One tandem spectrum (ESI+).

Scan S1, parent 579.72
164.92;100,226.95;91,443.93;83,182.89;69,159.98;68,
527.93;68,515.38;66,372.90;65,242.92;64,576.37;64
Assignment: Likely inorganic or metal-containing ion. tR 572 s.

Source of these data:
Source: Homo sapiens
Mass spectrometer: maXis
Study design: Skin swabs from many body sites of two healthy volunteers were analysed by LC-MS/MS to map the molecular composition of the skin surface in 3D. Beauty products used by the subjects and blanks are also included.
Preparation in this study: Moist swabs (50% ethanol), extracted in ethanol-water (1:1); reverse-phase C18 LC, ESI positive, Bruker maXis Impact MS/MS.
Clinical group: healthy
Extract: ethanol-water (1:1)
Material: skin swab
Method: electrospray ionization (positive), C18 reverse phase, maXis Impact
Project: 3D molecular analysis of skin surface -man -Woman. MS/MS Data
